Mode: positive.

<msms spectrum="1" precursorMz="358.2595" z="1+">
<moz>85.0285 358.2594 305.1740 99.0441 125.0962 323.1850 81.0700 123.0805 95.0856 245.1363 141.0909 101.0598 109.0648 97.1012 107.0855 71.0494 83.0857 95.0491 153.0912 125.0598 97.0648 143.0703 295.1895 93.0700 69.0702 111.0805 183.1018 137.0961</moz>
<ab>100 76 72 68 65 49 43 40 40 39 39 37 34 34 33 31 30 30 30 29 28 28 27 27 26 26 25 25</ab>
<annotation>"C4H5O2+" "C19H36NO5+ (precursor)" "" "C5H7O2+" "C8H13O+" "" "C6H9+" "C8H11O+" "C7H11+" "" "C8H13O2+" "C5H9O2+" "C7H9O+" "C7H13+" "C8H11+" "C4H7O+" "C6H11+" "C6H7O+" "C9H13O2+" "C7H9O2+" "C6H9O+" "C7H11O3+" "C17H27O4+ (C2H9NO lost)" "C7H9+" "C5H9+" "C7H11O+" "C10H15O3+ (C9H21NO2 lost)" "C9H13O+"</annotation>
</msms>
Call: Ion formula probably C19H36NO5+. Elutes at 160 s.

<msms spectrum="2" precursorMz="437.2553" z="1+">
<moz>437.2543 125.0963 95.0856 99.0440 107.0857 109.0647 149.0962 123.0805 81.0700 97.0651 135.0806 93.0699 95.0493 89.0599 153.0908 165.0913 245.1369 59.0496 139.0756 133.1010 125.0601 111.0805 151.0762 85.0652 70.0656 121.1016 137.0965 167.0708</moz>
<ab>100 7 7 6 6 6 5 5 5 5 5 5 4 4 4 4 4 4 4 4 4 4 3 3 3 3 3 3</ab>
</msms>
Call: Ion formula probably C24H38NO4S+. What was isolated is the M+1 isotope of that ion. Elutes at 161 s.

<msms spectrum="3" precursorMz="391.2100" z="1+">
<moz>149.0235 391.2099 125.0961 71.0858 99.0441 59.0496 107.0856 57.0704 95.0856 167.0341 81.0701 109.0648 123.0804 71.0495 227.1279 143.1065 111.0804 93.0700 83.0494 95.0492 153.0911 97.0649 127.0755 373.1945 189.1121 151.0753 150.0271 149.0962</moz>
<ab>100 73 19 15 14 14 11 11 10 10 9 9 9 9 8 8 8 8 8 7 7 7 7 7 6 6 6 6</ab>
<annotation>"C8H5O3+" "C20H32NaO6+ (precursor)" "C8H13O+" "C5H11+" "C5H7O2+" "C3H7O+" "C8H11+" "C4H9+" "C7H11+" "C8H7O4+" "C6H9+" "C7H9O+" "C8H11O+" "C4H7O+" "C12H19O4+ (C8H13NaO2 lost)" "C8H15O2+" "C7H11O+" "C7H9+" "C5H7O+" "C6H7O+" "C9H13O2+" "C6H9O+" "C7H11O2+" "" "C9H17O4+" "C9H11O2+" "" "C10H13O+"</annotation>
</msms>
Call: Ion formula probably C20H32NaO6+. Elutes at 161 s.

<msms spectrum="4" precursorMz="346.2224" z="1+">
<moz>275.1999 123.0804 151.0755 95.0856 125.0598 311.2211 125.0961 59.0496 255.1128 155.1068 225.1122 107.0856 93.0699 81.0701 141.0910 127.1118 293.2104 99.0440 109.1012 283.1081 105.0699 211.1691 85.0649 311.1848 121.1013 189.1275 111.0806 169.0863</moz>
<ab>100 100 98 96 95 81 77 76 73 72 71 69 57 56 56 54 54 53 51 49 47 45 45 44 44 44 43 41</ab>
<annotation>"" "C8H11O+" "C9H11O2+ (C8H21NO4 lost)" "C7H11+" "C7H9O2+" "" "C8H13O+" "C3H7O+" "" "C9H15O2+ (C8H17NO4 lost)" "" "C8H11+" "C7H9+" "C6H9+" "C8H13O2+" "C8H15O+" "" "C5H7O2+" "C8H13+" "" "C8H9+" "C13H23O2+ (C4H9NO4 lost)" "C5H9O+" "C17H27O5+ (H2O + NH3 lost)" "C9H13+" "C13H17O+ (C4H15NO5 lost)" "C7H11O+" "C9H13O3+ (C8H19NO3 lost)"</annotation>
</msms>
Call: Ion formula probably C17H32NO6+. A better scan would help confirm this. Elutes at 162 s.

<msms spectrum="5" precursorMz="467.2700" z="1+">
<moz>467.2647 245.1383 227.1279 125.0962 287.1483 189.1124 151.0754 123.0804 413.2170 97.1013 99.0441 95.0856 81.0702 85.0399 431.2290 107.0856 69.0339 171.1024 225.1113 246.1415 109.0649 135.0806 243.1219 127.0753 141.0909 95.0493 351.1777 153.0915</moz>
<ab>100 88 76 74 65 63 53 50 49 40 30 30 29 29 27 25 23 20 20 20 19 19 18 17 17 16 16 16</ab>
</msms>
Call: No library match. No formula scored well. Fragments with one fitting formula: 171.1024 C9H15O3+, 135.0806 C9H11O+, 109.0649 C7H9O+, 107.0856 C8H11+, 97.1013 C7H13+, 95.0856 C7H11+, 95.0493 C6H7O+, 85.0399 C3H5N2O+, 81.0702 C6H9+, 69.0339 C4H5O+. Elutes at 162 s.

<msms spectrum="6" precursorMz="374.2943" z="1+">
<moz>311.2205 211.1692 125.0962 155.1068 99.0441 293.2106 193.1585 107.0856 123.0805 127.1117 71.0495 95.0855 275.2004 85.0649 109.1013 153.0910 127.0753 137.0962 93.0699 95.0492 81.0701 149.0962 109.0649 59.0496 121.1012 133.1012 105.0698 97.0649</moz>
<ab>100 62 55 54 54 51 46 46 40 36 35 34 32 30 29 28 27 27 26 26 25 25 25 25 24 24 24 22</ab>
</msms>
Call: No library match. No formula scored well. Fragments with one fitting formula: 155.1068 C9H15O2+, 149.0962 C10H13O+, 133.1012 C10H13+, 121.1012 C9H13+, 109.1013 C8H13+, 109.0649 C7H9O+, 107.0856 C8H11+, 105.0698 C8H9+, 95.0855 C7H11+, 93.0699 C7H9+, 85.0649 C5H9O+, 81.0701 C6H9+, 71.0495 C4H7O+, 59.0496 C3H7O+. Elutes at 162 s.

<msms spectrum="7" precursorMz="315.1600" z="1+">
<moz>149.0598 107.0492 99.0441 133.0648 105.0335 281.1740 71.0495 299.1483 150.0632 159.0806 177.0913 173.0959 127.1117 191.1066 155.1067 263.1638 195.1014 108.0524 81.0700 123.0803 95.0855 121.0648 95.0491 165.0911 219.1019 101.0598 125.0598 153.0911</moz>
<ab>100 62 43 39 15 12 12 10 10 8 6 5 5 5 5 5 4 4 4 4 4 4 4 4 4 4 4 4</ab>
<annotation>"C9H9O2+ (C10H14O2 lost)" "C7H7O+" "C5H7O2+" "C9H9O+ (C10H14O3 lost)" "C7H5O+" "" "C4H7O+" "" "" "C11H11O+ (C8H12O3 lost)" "C11H13O2+ (C8H10O2 lost)" "C12H13O+ (C7H10O3 lost)" "C8H15O+ (C11H8O3 lost)" "C12H15O2+ (C7H8O2 lost)" "C9H15O2+ (C10H8O2 lost)" "" "C11H15O3+ (C8H8O lost)" "" "C6H9+" "C8H11O+ (C11H12O3 lost)" "C7H11+" "" "" "" "" "" "" ""</annotation>
</msms>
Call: Likely Platyphyllonol, O=C(CCc1ccc(O)cc1)CC(O)CCc1ccc(O)cc1 or a close isomer (C19H22O4, [M+H]+). Elutes at 163 s.
Candidates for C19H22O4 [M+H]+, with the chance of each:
Platyphyllonol, O=C(CCc1ccc(O)cc1)CC(O)CCc1ccc(O)cc1: 0.37
none of these: 0.63

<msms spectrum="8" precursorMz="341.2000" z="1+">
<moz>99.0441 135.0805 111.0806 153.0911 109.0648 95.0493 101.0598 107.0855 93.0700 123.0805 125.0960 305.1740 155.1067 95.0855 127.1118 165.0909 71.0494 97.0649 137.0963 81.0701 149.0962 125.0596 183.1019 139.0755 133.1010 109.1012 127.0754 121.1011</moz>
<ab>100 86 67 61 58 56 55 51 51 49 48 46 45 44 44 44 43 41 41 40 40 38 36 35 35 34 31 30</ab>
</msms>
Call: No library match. No formula scored well. Fragments with one fitting formula: 149.0962 C10H13O+, 137.0963 C9H13O+, 133.1010 C10H13+, 121.1011 C9H13+, 111.0806 C7H11O+, 109.1012 C8H13+, 107.0855 C8H11+, 101.0598 C5H9O2+, 95.0855 C7H11+, 95.0493 C6H7O+, 93.0700 C7H9+, 81.0701 C6H9+, 71.0494 C4H7O+. Elutes at 163 s.

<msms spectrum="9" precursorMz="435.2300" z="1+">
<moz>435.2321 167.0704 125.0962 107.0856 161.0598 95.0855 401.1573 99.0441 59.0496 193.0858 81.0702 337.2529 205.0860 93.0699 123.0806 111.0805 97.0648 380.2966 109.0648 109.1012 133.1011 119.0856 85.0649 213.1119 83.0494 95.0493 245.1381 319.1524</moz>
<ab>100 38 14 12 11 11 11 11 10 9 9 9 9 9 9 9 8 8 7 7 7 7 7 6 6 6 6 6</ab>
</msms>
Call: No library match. No formula scored well. Precursor loses H3PO4 to 337.2529. Fragments with one fitting formula: 133.1011 C10H13+, 125.0962 C8H13O+, 123.0806 C8H11O+, 119.0856 C9H11+, 109.1012 C8H13+, 107.0856 C8H11+, 95.0855 C7H11+, 95.0493 C6H7O+, 93.0699 C7H9+, 85.0649 C5H9O+, 83.0494 C5H7O+, 81.0702 C6H9+, 59.0496 C3H7O+. Elutes at 164 s.

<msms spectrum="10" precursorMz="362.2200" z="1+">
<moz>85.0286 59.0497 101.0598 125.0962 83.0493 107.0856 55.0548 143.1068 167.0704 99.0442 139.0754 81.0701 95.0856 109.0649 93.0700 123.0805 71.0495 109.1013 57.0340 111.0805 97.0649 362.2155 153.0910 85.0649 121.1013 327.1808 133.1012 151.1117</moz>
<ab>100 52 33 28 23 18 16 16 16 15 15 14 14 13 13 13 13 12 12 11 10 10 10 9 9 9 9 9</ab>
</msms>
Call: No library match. No formula scored well. Fragments with one fitting formula: 133.1012 C10H13+, 125.0962 C8H13O+, 123.0805 C8H11O+, 121.1013 C9H13+, 109.1013 C8H13+, 109.0649 C7H9O+, 107.0856 C8H11+, 99.0442 C5H7O2+, 95.0856 C7H11+, 93.0700 C7H9+, 85.0649 C5H9O+, 85.0286 C4H5O2+, 83.0493 C5H7O+, 81.0701 C6H9+, 71.0495 C4H7O+, 59.0497 C3H7O+, 57.0340 C3H5O+, 55.0548 C4H7+. Elutes at 164 s.

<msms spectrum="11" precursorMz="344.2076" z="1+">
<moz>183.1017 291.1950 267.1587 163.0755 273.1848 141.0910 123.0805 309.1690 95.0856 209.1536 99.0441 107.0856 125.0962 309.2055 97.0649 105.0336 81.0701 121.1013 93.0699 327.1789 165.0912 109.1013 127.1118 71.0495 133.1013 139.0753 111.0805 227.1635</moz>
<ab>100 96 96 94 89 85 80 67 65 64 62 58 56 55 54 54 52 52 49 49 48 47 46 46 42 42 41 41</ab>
<annotation>"C10H15O3+ (C7H15NO3 lost)" "" "C15H23O4+ (C2H7NO2 lost)" "C10H11O2+ (C7H19NO4 lost)" "" "C8H13O2+" "C8H11O+" "C17H25O5+ (H2O + NH3 lost)" "C7H11+" "C13H21O2+ (C4H9NO4 lost)" "C5H7O2+" "C8H11+" "C8H13O+" "" "C6H9O+" "C7H5O+" "C6H9+" "C9H13+" "C7H9+" "C17H27O6+ (NH3 lost)" "C10H13O2+ (C7H17NO4 lost)" "C8H13+" "C8H15O+" "C4H7O+" "C10H13+" "C8H11O2+" "C7H11O+" "C13H23O3+ (C4H7NO3 lost)"</annotation>
</msms>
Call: Likely formula C17H26O6 ([M+NH4]+, ion C17H30NO6+). A better scan would help confirm this. Elutes at 164 s.

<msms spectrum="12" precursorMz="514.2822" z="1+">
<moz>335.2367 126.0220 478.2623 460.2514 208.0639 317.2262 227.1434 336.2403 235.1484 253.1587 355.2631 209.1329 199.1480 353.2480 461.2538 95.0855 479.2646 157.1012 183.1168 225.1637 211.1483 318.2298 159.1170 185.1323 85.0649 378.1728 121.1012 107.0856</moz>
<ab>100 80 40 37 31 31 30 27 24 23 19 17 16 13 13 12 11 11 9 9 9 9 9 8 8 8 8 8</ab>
<annotation>"C24H31O+ (C2H13NO6S lost)" "C2H8NO3S+" "C26H40NO5S+ (2 H2O lost)" "C26H38NO4S+ (3 H2O lost)" "C7H14NO4S+" "C24H29+ (C2H15NO7S lost)" "C16H19O+" "" "C18H19+" "C18H21O+" "C24H35O2+ (C2H9NO5S lost)" "C16H17+" "C15H19+" "C24H33O2+ (C2H11NO5S lost)" "" "C7H11+" "" "C12H13+" "C14H15+" "C17H21+" "C16H19+" "" "C12H15+" "C14H17+" "C5H9O+" "" "C9H13+" "C8H11+"</annotation>
</msms>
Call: Tentatively 7-oxo-taurodeoxycholate, CC(CCC(=O)NCCS(=O)(=O)O)C1CCC2C3C(=O)CC4CC(O)CCC4(C)C3CC(O)C12C (C26H43NO7S, [M+H]+). Likely class: Steroids and steroid derivatives. Elutes at 164 s.
Candidates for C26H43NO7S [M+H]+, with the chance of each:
7-oxo-taurodeoxycholate, CC(CCC(=O)NCCS(=O)(=O)O)C1CCC2C3C(=O)CC4CC(O)CCC4(C)C3CC(O)C12C: 0.53
none of these: 0.47

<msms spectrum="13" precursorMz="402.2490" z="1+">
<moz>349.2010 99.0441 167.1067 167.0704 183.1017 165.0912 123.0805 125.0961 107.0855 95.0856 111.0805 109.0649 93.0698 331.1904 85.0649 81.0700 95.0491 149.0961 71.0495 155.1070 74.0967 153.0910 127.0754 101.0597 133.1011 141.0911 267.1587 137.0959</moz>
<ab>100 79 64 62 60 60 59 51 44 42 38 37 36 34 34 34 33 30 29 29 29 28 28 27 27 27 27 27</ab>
<annotation>"C20H29O5+ (2 H2O + NH3 lost)" "C5H7O2+" "C10H15O2+" "C9H11O3+" "C10H15O3+" "C10H13O2+" "C8H11O+" "C8H13O+" "C8H11+" "C7H11+" "C7H11O+" "C7H9O+" "C7H9+" "C20H27O4+ (H9NO3 lost)" "C5H9O+" "C6H9+" "C6H7O+" "C10H13O+" "C4H7O+" "C9H15O2+" "" "C9H13O2+" "C7H11O2+" "C5H9O2+" "C10H13+" "C8H13O2+" "C15H23O4+ (C5H13NO3 lost)" "C9H13O+"</annotation>
</msms>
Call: Ion formula probably C20H36NO7+. Elutes at 165 s.

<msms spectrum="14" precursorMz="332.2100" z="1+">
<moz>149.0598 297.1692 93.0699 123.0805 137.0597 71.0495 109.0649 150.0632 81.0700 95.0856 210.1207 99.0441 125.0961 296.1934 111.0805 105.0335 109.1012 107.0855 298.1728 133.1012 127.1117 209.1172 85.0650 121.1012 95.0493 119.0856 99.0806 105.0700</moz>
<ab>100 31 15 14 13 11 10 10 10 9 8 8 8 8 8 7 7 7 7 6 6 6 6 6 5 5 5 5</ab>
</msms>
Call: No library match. No formula scored well. Fragments with one fitting formula: 133.1012 C10H13+, 121.1012 C9H13+, 119.0856 C9H11+, 109.1012 C8H13+, 107.0855 C8H11+, 105.0700 C8H9+, 99.0806 C6H11O+, 95.0856 C7H11+, 95.0493 C6H7O+, 93.0699 C7H9+, 85.0650 C5H9O+, 81.0700 C6H9+, 71.0495 C4H7O+. Elutes at 165 s.

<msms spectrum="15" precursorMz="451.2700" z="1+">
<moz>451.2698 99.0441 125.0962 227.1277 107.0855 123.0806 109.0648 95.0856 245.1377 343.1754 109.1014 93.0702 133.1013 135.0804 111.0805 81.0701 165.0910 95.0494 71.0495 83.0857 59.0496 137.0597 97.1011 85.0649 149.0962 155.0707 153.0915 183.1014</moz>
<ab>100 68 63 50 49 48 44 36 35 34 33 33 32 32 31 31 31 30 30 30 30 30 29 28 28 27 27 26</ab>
<annotation>"C25H39O7+ (precursor)" "C5H7O2+" "C8H13O+" "C12H19O4+" "C8H11+" "C8H11O+" "C7H9O+" "C7H11+" "C12H21O5+" "C17H27O7+ (C8H12 lost)" "C8H13+" "C7H9+" "C10H13+" "C9H11O+" "C7H11O+" "C6H9+" "C10H13O2+" "C6H7O+" "C4H7O+" "C6H11+" "C3H7O+" "C8H9O2+" "C7H13+" "C5H9O+" "C10H13O+" "C8H11O3+" "C9H13O2+" "C10H15O3+"</annotation>
</msms>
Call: Ion formula probably C25H39O7+. A better scan would help confirm this. Elutes at 166 s.

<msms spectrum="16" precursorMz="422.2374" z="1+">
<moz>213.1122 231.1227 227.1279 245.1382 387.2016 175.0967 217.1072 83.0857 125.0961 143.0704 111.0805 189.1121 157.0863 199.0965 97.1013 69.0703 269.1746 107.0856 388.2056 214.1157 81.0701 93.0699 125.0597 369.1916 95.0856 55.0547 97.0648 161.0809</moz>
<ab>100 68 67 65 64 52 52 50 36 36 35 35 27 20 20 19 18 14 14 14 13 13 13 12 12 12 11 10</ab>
<annotation>"C11H17O4+" "C11H19O5+ (C8H17NO4 lost)" "C12H19O4+ (C7H17NO5 lost)" "C12H21O5+ (C7H15NO4 lost)" "C19H31O8+ (H2O + NH3 lost)" "C8H15O4+" "C10H17O5+" "C6H11+" "C8H13O+" "C7H11O3+" "C7H11O+" "C9H17O4+" "C8H13O3+" "C10H15O4+" "C7H13+" "C5H9+" "C15H25O4+ (C4H11NO5 lost)" "C8H11+" "" "" "C6H9+" "C7H9+" "C7H9O2+" "C19H29O7+ (2 H2O + NH3 lost)" "C7H11+" "C4H7+" "C6H9O+" "C7H13O4+"</annotation>
</msms>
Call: Ion formula probably C19H36NO9+. Elutes at 166 s.

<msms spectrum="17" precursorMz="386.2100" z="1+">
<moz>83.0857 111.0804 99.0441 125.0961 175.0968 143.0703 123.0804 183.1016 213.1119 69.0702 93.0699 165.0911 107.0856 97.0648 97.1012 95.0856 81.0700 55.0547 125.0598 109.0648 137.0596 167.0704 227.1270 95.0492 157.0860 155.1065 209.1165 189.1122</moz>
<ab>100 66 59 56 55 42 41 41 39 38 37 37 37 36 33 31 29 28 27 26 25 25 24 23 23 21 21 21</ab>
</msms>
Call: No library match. Ranked ion formulas (unconfirmed): C18H32N3O4S+ 0.24. Fragments with one fitting formula: 125.0598 C7H9O2+, 107.0856 C8H11+, 97.1012 C7H13+, 95.0856 C7H11+, 93.0699 C7H9+, 83.0857 C6H11+, 81.0700 C6H9+, 69.0702 C5H9+, 55.0547 C4H7+. Elutes at 166 s.

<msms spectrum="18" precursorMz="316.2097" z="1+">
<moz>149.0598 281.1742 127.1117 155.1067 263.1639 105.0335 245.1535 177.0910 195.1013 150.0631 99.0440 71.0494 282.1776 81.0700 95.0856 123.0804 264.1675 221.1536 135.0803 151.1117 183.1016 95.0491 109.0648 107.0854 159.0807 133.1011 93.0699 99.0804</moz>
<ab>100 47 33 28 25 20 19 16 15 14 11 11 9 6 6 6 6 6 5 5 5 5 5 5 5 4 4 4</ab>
<annotation>"C9H9O2+ (C7H21NO3 lost)" "C16H25O4+ (H2O + NH3 lost)" "C8H15O+ (C8H15NO4 lost)" "C9H15O2+ (C7H15NO3 lost)" "C16H23O3+ (2 H2O + NH3 lost)" "C7H5O+" "C16H21O2+ (H9NO3 lost)" "" "" "" "C5H7O2+" "C4H7O+" "" "C6H9+" "C7H11+" "C8H11O+ (C8H19NO4 lost)" "" "C14H21O2+ (C2H9NO3 lost)" "C9H11O+ (C7H19NO4 lost)" "C10H15O+ (C6H15NO4 lost)" "C10H15O3+ (C6H15NO2 lost)" "C6H7O+" "C7H9O+" "C8H11+" "C11H11O+ (C5H19NO4 lost)" "C10H13+ (C6H17NO5 lost)" "C7H9+" "C6H11O+"</annotation>
</msms>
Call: Likely formula C16H26O5 ([M+NH4]+, ion C16H30NO5+). Elutes at 167 s.

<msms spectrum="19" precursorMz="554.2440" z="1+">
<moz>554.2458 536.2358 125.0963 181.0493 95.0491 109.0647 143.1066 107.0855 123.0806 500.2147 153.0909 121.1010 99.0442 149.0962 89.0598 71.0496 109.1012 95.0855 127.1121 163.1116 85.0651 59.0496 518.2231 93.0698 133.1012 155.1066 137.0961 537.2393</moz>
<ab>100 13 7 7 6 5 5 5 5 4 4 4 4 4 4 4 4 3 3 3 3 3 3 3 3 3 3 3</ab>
<annotation>"C23H40NO14+ (precursor)" "C23H38NO13+ (H2O lost)" "C8H13O+" "C9H9O4+" "C6H7O+" "C7H9O+" "C8H15O2+" "C8H11+" "C8H11O+" "C23H34NO11+ (3 H2O lost)" "C9H13O2+" "C9H13+" "C5H7O2+" "C10H13O+" "C4H9O2+" "C4H7O+" "C8H13+" "C7H11+" "C8H15O+" "C11H15O+" "C5H9O+" "C3H7O+" "C23H36NO12+ (2 H2O lost)" "C7H9+" "C10H13+" "C9H15O2+" "C9H13O+" ""</annotation>
</msms>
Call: Ion formula probably C23H40NO14+. Elutes at 167 s.

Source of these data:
Species: Homo sapiens
Instrument: Q Exactive
Method: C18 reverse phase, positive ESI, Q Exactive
Time: day 3
Material: oral cavity swab
Extract: ethanol-water (9:1)
Accession: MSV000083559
